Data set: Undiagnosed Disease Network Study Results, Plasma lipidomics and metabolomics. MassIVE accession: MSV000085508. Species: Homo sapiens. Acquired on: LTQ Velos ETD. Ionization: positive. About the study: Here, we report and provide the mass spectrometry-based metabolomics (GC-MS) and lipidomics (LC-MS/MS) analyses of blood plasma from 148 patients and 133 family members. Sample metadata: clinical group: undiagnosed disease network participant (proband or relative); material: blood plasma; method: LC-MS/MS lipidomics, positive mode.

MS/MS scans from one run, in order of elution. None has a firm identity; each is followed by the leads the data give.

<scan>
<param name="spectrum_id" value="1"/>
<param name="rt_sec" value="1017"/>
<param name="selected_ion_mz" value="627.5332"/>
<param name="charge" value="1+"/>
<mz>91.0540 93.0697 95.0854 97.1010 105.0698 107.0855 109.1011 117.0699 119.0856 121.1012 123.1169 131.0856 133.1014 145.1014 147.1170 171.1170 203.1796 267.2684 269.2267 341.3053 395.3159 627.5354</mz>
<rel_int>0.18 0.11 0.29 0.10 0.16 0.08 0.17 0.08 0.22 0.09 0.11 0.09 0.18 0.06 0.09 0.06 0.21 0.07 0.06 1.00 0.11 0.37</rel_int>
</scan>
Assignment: Best ion formula, uncertain: C41H71O4+.
Annotated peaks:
91.0540: C7H7+
93.0697: C7H9+
95.0854: C7H11+
97.1010: C7H13+
105.0698: C8H9+
107.0855: C8H11+
109.1011: C8H13+
117.0699: C9H9+
119.0856: C9H11+
121.1012: C9H13+
123.1169: C9H15+
131.0856: C10H11+
133.1014: C10H13+
145.1014: C11H13+
147.1170: C11H15+
171.1170: C13H15+
203.1796: C15H23+
267.2684: C18H35O+
269.2267: C20H29+
341.3053: C21H41O3+
395.3159: C24H43O4+
627.5354: C41H71O4+ precursor

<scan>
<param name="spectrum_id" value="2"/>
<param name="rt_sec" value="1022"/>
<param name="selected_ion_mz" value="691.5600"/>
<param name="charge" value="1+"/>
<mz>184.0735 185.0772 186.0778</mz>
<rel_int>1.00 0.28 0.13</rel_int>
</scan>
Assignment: Likely inorganic or metal-containing ion. This scan alone may not settle the call.

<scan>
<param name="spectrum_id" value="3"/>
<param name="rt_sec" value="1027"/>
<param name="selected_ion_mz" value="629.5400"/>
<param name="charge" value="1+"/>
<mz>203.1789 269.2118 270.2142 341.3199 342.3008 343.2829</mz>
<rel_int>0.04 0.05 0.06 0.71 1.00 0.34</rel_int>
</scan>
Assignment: Ion formula C41H71O4+; adduct and structure open. Likely class: Glycerolipids. The selected precursor is its M+2 isotope peak.

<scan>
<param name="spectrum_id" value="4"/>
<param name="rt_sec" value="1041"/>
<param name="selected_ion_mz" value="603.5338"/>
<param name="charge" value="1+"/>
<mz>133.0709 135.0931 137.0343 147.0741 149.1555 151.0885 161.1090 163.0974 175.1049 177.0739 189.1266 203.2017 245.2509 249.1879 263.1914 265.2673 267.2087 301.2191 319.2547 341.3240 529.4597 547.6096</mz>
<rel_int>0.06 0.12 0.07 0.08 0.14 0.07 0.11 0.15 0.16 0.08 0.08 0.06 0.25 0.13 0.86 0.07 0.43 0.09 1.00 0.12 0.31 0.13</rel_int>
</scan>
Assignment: Best ion formula, uncertain: C39H71O4+.

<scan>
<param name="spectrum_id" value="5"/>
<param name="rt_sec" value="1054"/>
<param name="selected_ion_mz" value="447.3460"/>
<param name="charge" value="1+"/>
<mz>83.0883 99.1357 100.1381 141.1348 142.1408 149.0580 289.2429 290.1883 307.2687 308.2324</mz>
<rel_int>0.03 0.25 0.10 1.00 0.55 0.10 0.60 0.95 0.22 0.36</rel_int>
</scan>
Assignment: Best ion formula, uncertain: C28H47O4+. This scan alone may not settle the call. Some main peaks are unassigned, so the spectrum may be mixed.

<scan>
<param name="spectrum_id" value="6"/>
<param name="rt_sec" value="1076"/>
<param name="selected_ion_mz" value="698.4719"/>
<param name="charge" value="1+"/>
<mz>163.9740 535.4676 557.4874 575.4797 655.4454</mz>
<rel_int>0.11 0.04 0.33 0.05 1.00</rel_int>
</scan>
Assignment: Ion formula C36H70NNaO8P+; adduct and structure open. This scan alone may not settle the call. Some main peaks are unassigned, so the spectrum may be mixed.

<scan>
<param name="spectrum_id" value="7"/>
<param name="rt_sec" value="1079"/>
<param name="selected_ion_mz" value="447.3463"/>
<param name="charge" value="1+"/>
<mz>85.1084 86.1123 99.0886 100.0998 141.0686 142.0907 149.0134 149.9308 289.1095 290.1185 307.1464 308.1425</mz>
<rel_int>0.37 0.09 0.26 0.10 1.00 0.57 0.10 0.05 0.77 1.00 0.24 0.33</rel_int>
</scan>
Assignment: Best ion formula, uncertain: C28H47O4+. This scan alone may not settle the call. Some main peaks are unassigned, so the spectrum may be mixed.

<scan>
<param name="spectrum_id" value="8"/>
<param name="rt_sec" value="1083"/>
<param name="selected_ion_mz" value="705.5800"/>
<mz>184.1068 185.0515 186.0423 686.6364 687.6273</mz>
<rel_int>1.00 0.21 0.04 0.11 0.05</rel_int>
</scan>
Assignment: Best ion formula, uncertain: C40H82O7P+. This scan alone may not settle the call. Some main peaks are unassigned, so the spectrum may be mixed.

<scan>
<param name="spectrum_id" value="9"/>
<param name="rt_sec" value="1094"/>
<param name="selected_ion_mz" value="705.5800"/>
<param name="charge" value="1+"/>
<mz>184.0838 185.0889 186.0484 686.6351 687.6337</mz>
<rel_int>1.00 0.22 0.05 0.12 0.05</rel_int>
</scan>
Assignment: Best ion formula, uncertain: C40H82O7P+. This scan alone may not settle the call. Some main peaks are unassigned, so the spectrum may be mixed.

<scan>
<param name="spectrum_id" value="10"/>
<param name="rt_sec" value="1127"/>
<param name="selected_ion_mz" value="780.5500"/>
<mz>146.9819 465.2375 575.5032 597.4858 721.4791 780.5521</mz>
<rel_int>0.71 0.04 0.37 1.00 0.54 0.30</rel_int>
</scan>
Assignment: Likely formula C42H80NO8P ([M+Na]+, ion C42H80NNaO8P+). Likely class: Glycerophospholipids.
Annotated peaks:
146.9819: C2H5NaO4P+
465.2375: C23H39NaO6P+
721.4791: C39H71NaO8P+ (C3H9N lost)
780.5521: C42H80NNaO8P+ precursor

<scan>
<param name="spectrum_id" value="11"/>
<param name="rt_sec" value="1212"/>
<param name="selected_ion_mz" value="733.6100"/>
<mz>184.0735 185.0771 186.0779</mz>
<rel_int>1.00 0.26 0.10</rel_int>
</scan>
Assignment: Best ion formula, uncertain: C41H84N2O6P+. The selected precursor is its M+2 isotope peak.

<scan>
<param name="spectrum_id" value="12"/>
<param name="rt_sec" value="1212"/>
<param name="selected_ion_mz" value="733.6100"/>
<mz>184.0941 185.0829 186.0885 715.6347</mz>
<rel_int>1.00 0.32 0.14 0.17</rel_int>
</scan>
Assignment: Best ion formula, uncertain: C41H84N2O6P+. The selected precursor is its M+2 isotope peak.

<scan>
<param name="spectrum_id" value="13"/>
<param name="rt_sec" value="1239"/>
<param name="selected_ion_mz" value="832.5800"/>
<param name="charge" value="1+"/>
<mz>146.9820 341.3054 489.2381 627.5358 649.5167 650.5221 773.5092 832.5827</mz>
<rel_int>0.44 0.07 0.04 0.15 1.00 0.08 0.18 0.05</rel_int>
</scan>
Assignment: Tentatively the lipid PC 38:4 (C46H84NO8P, [M+Na]+).
Annotated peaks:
146.9820: C2H5NaO4P+
341.3054: C21H41O3+
489.2381: C25H39NaO6P+
773.5092: C43H75NaO8P+ (C3H9N lost)
832.5827: C46H84NNaO8P+ precursor

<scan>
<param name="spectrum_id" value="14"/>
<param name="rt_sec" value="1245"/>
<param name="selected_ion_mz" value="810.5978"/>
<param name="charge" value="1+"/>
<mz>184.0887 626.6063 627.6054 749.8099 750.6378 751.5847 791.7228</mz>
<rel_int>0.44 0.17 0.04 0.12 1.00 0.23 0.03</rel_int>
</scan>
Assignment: Best ion formula, uncertain: C46H85NO8P+. Some main peaks are unassigned, so the spectrum may be mixed.

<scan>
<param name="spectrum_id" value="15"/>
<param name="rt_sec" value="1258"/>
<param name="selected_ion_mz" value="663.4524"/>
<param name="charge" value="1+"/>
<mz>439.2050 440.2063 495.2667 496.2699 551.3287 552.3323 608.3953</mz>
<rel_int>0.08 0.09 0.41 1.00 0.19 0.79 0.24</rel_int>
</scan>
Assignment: Likely Tris(2,4-di-tert-butylphenyl)phosphate, CC(C)(C)c1ccc(OP(=O)(Oc2ccc(C(C)(C)C)cc2C(C)(C)C)Oc2ccc(C(C)(C)C)cc2C(C)(C)C)c(C(C)(C)C)c1 (C42H63O4P, [M+H]+).
